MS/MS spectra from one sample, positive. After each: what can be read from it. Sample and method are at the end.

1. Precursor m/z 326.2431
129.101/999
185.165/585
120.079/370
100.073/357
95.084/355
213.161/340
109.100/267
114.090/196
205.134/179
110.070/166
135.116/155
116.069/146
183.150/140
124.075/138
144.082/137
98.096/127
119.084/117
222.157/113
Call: Small ions: 135.116 C10H15+, 116.069 C5H10NO2+, 98.096 C6H12N+. Tentative formulas, best first: C17H32N3O3+ (score 0.28, explains 88%). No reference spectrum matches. Retention 6.1 min.

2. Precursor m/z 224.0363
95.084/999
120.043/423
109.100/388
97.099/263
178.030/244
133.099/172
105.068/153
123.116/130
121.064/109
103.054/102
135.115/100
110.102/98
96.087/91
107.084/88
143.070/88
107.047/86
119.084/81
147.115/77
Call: The ion is C10H10NO3S+. This scan alone may not settle the call. Much of the strong signal is not assigned to this ion. Retention 6.2 min.

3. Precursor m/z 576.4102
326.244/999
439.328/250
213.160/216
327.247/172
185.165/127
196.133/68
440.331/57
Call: C31H54N5O5+; most likely C31H53N5O5 as [M+H]+. No structure assigned. Class: Carboxylic acids and derivatives. Confidence 0.79. Retention 6.2 min.
Candidates for C31H53N5O5 [M+H]+, with the chance of each: CNC(C(=O)NC(C(=O)N(C)C(C(=O)N(C)C(C(=O)NCCc1ccc(O)cc1)C(C)C)C(C)C)C(C)C)C(C)C, p=0.22; CNC(C(=O)NC(C(=O)N(C)C(C(=O)N(C)C(C(=O)NCCc1ccccc1O)C(C)C)C(C)C)C(C)C)C(C)C (in silico), p=0.06; something else, p=0.72
Annotated peaks: 196.133: C11H18NO2+; 185.165: C10H21N2O+

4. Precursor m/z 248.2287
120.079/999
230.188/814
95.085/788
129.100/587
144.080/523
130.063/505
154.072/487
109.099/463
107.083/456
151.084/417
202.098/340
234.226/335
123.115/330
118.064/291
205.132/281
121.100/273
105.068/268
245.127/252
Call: No formula scored well. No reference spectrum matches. Retention 6.2 min.

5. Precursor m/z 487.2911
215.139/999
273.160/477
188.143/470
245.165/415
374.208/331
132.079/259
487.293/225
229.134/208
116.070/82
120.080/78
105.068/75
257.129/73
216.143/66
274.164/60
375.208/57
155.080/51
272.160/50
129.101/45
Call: C26H39N4O5+; most likely C26H38N4O5 as [M+H]+. No structure assigned. Confidence 0.77. Retention 6.3 min.
Annotated peaks: 273.160: C16H21N2O2+; 257.129: C20H17+; 245.165: C15H21N2O+; 229.134: C14H17N2O+; 188.143: C13H18N+; 155.080: C7H11N2O2+; 132.079: C9H10N+; 129.101: C6H13N2O+; 120.080: C8H10N+; 116.070: C5H10NO2+; 105.068: C8H9+

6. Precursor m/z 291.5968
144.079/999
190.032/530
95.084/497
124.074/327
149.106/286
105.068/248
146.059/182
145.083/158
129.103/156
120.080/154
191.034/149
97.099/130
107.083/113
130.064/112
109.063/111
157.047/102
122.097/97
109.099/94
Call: No formula scored well. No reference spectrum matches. Retention 6.3 min.

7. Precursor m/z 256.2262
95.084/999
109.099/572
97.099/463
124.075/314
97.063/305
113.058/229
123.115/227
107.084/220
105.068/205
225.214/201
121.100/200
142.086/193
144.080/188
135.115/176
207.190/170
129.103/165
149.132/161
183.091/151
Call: Tentative composition C15H30NO2+. Confidence 0.64. Retention 6.3 min.
Annotated peaks: 142.086: C7H12NO2+; 135.115: C10H15+; 124.075: C7H10NO+; 123.115: C9H15+; 121.100: C9H13+; 113.058: C6H9O2+; 109.099: C8H13+; 107.084: C8H11+; 105.068: C8H9+; 97.099: C7H13+; 97.063: C6H9O+; 95.084: C7H11+

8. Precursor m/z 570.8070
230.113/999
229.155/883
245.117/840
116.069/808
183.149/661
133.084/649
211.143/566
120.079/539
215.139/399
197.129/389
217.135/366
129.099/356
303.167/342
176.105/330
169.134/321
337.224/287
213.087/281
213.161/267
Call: Small ions: 116.069 C5H10NO2+. No formula scored well. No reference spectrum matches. Retention 6.4 min.

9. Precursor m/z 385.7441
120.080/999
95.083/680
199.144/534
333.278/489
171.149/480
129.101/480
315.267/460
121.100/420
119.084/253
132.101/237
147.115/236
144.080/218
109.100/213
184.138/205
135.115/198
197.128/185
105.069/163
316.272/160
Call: No formula scored well. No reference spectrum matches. Retention 6.4 min.

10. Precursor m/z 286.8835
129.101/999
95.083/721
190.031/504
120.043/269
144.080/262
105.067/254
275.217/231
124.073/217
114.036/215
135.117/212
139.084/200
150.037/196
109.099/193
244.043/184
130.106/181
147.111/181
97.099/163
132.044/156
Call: No formula scored well. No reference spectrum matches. Retention 6.5 min.

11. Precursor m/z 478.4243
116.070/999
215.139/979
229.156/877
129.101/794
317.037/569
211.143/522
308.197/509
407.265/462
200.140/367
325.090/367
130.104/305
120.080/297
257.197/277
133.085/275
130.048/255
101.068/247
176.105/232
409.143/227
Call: Small ions: 116.070 C5H10NO2+, 101.068 C4H9N2O+. Tentative formulas, best first: C30H56NO3+ (score 0.46, explains 54%). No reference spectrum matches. Retention 6.5 min.

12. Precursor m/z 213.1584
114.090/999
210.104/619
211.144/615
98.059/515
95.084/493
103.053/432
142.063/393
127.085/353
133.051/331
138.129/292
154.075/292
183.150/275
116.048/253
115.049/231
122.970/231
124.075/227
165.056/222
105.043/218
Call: Tentative composition C11H21N2O2+. May be an in-source fragment. Retention 6.7 min.

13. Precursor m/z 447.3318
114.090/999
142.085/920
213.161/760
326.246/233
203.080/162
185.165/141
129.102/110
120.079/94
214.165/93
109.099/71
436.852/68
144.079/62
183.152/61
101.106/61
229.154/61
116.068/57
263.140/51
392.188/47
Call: Small ions: 101.106 C5H13N2+. Tentative formulas, best first: C25H43N4O3+ (score 0.10, explains 82%). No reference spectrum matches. Retention 6.7 min.

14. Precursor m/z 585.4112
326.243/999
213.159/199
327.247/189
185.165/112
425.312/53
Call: [M+H]+ of C32H52N6O4; a weak lead is CNC(C(=O)NC(C(=O)N(C)C(C(=O)NC(C(=O)NCCc1c[nH]c2ccccc12)C(C)C)C(C)C)C(C)C)C(C)C or something close to it. Class: Carboxylic acids and derivatives. Confidence 0.57. Retention 6.8 min.
Candidates for C32H52N6O4 [M+H]+, with the chance of each: CNC(C(=O)NC(C(=O)N(C)C(C(=O)NC(C(=O)NCCc1c[nH]c2ccccc12)C(C)C)C(C)C)C(C)C)C(C)C, p=0.57; something else, p=0.43
Annotated peaks: 185.165: C10H21N2O+

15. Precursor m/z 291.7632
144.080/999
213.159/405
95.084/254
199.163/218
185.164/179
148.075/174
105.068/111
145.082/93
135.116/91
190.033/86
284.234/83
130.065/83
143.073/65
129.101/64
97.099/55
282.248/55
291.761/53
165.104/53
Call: No formula scored well. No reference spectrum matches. Retention 6.8 min.

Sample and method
Species: Xenorhabdus
Acquired on: impact
Preparation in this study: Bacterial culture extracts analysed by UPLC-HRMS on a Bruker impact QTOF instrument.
Title: Xenorhabdus Photorhabdus GoetheUni
